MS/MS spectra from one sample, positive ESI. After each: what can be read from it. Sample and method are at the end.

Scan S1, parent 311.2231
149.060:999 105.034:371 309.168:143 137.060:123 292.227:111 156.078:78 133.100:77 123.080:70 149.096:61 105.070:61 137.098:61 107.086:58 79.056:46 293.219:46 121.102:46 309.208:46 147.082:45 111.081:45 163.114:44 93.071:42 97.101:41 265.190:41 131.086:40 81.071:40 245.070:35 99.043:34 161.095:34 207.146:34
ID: Peaks explained: 149.060 C9H9O2+, 105.034 C7H5O+. Ion formula probably C18H31O4+. Eluted at 4.1 min.

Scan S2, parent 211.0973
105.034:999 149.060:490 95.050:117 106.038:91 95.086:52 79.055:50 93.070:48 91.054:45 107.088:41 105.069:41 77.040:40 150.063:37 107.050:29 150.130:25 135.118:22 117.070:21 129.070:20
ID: Likely 2-(2-Hydroxyethoxy)ethyl benzoate, O=C(OCCOCCO)c1ccccc1 (C11H14O4, [M+H]+). Class: Benzene and substituted derivatives. Eluted at 4.1 min.
Ranked candidates for C11H14O4 [M+H]+: 2-(2-Hydroxyethoxy)ethyl benzoate, O=C(OCCOCCO)c1ccccc1: 0.73 | none of these: 0.27

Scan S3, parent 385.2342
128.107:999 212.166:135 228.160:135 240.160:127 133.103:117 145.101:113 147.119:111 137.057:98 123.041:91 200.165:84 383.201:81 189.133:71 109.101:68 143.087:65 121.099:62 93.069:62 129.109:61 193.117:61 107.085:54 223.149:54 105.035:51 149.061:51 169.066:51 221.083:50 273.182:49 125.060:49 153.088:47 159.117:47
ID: Formula candidates: C19H33N2O6+ (84% of fragment height). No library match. Eluted at 4.2 min.

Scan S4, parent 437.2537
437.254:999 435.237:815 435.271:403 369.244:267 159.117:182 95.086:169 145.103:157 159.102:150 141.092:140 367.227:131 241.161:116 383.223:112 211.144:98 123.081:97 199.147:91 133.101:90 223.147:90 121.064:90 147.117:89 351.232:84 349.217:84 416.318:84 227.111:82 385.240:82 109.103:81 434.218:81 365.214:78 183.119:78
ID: Precursor loses 3 H2O to 383.223. Ion formula probably C22H38NaO7+. This scan alone may not settle the call. Eluted at 4.2 min.

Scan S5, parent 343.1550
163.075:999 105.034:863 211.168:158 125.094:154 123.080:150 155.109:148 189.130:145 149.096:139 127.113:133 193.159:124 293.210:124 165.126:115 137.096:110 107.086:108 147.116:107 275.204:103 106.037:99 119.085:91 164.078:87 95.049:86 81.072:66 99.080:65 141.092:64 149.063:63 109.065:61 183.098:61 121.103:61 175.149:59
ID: [M+H]+ of C20H22O5; probably Di(propylene glycol) dibenzoate, CC(COCC(C)OC(=O)c1ccccc1)OC(=O)c1ccccc1 or a near isomer. Eluted at 4.3 min.
Ranked candidates for C20H22O5 [M+H]+: Di(propylene glycol) dibenzoate, CC(COCC(C)OC(=O)c1ccccc1)OC(=O)c1ccccc1: 0.45 | 3-(3-benzoyloxypropoxy)propyl benzoate, O=C(OCCCOCCCOC(=O)c1ccccc1)c1ccccc1: 0.11 | 2-(2-benzoyloxypropoxy)propyl benzoate, CC(COC(=O)c1ccccc1)OCC(C)OC(=O)c1ccccc1: 0.04 | none of these: 0.40

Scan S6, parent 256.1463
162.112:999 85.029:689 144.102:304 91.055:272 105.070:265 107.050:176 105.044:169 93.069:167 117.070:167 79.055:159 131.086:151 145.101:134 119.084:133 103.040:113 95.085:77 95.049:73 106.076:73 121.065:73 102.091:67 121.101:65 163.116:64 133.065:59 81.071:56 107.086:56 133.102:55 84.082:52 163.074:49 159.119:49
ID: By mass alone: 131.086 C10H11+, 91.055 C7H7+, 79.055 C6H7+. No formula scored well. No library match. Eluted at 4.4 min.

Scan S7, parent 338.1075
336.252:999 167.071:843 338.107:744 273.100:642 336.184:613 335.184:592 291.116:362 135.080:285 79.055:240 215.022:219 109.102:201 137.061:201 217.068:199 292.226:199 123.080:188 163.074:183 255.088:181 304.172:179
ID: By mass alone: 109.102 C8H13+, 79.055 C6H7+. No formula scored well. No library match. Eluted at 4.4 min.

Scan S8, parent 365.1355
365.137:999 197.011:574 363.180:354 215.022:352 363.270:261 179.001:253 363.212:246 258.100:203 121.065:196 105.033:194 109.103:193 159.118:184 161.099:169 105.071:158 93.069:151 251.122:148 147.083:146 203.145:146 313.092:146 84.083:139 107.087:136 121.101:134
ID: The ion is C20H22NaO5+. Another ion of the same compound would help confirm this. Eluted at 4.4 min.

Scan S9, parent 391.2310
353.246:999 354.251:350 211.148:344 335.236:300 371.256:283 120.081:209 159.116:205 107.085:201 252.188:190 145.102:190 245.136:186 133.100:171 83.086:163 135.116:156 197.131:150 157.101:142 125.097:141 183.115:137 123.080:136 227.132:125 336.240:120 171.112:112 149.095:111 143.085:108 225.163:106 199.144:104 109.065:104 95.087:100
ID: By mass alone: 95.087 C7H11+, 83.086 C6H11+. No formula scored well. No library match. Eluted at 4.5 min.

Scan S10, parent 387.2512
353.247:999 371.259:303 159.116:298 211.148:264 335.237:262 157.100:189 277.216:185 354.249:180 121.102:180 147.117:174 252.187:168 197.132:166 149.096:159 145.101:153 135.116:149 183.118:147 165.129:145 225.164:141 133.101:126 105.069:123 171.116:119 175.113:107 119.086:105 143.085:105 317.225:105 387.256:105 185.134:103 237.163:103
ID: Peaks explained: 277.216 C18H29O2+, 211.148 C16H19+, 159.116 C12H15+, 121.102 C9H13+. The ion is C24H35O4+. Eluted at 4.5 min.

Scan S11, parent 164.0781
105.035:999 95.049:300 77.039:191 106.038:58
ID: The ion is C10H11O2+. The selected precursor is its M+1 isotope peak. Eluted at 4.5 min.

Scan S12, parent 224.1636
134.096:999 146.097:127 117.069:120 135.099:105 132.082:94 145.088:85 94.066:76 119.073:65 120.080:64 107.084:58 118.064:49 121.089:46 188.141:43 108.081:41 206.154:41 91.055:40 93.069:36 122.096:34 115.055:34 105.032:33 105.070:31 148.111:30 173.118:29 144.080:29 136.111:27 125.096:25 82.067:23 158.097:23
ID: Ion C13H22NO2+, likely [M+H]+ of C13H21NO2; structure open. This scan alone may not settle the call. Eluted at 4.6 min.

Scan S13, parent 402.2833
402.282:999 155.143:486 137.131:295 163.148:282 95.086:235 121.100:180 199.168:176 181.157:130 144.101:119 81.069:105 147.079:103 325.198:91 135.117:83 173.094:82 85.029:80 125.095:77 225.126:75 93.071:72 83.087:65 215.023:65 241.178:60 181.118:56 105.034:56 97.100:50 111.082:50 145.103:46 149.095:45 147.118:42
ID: Ion C21H40NO6+, likely [M+H]+ of C21H39NO6; structure open. This scan alone may not settle the call. Eluted at 4.6 min.

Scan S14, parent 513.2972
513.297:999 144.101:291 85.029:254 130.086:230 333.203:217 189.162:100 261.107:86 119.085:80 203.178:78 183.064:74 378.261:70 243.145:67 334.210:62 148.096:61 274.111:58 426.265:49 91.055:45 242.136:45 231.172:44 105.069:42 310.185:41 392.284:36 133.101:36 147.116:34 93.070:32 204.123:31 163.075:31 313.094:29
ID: Peaks explained: 203.178 C10H23N2O2+, 189.162 C14H21+, 144.101 C7H14NO2+, 130.086 C6H12NO2+, 119.085 C9H11+, 85.029 C4H5O2+. Ion formula probably C26H45N2O6S+. Eluted at 4.7 min.
Ranked candidates for C26H44N2O6S [M+H]+: CCCCCCCC=CC=CC=CC(CC(=O)OC(CC(=O)[O-])C[N+](C)(C)C)SCC(N)C(=O)O (in silico): 0.15 | none of these: 0.85

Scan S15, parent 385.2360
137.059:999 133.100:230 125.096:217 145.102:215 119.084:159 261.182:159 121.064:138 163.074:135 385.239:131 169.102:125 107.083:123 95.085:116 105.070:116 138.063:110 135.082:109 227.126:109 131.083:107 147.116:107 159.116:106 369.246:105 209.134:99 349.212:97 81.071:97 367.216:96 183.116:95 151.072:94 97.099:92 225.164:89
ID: By mass alone: 169.102 C13H13+, 145.102 C11H13+, 105.070 C8H9+. Formula candidates: C22H34NaO4+ (92% of fragment height). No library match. Eluted at 4.7 min.

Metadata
Source: Homo sapiens
MS platform: maXis
Preparation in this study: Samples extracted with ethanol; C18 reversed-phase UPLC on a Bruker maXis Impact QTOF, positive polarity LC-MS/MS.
Clinical group: healthy late preterm infant
Method: C18 RP-UPLC maXis Impact positive mode
Material: feces
Accession: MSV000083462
